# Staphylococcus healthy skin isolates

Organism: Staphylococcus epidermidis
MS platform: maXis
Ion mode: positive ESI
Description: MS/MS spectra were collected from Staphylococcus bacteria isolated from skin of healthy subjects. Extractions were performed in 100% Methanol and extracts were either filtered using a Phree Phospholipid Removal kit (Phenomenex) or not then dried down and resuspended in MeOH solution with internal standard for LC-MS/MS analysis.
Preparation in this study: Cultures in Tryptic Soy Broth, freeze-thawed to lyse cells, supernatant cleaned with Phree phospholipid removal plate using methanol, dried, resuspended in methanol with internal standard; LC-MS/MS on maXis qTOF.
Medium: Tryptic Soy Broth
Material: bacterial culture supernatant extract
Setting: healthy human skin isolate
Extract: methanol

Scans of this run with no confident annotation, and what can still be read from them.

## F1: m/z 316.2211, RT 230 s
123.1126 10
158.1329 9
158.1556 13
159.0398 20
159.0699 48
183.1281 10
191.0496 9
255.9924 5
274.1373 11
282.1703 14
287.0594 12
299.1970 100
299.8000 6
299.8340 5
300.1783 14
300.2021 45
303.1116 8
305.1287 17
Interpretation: Neutral losses: NH3 to 299.1970. By mass alone: 158.1556 C9H20NO+.

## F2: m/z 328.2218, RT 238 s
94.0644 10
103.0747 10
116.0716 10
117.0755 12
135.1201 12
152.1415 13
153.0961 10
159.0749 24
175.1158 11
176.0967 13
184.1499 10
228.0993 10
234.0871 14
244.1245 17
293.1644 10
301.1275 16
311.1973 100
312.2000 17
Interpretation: Neutral losses: NH3 to 311.1973. Candidate ion formulas, none certain: C16H30N3O4+, score 0.82. Top candidate: [M+H]+ of C16H29N3O4. Assuming C16H30N3O4+: assigned ions: 311.1973 C16H27N2O4+, 228.0993 C9H14N3O4+, 159.0749 C6H11N2O3+, 152.1415 C10H18N+, 116.0716 C5H10NO2+, 103.0747 C5H11O2+, 94.0644 C6H8N+.

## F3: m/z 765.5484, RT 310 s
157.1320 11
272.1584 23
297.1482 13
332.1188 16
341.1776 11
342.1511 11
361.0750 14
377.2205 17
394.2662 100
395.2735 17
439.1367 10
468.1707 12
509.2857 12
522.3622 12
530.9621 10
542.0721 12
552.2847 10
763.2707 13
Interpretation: Ion C38H74N6NaO8+, likely [2M+Na]+ of C19H37N3O4; structure open. Likely class: Carboxylic acids and derivatives. This ion alone may not settle the call. Confidence 0.86.
Peaks:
  509.2857 C24H42N2NaO8+

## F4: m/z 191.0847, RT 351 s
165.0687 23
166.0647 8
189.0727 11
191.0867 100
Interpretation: Best ion formula, uncertain: C15H11+. Confidence 0.59.
Peaks:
  165.0687 C13H9+ loss of C2H2
  191.0867 C15H11+ precursor
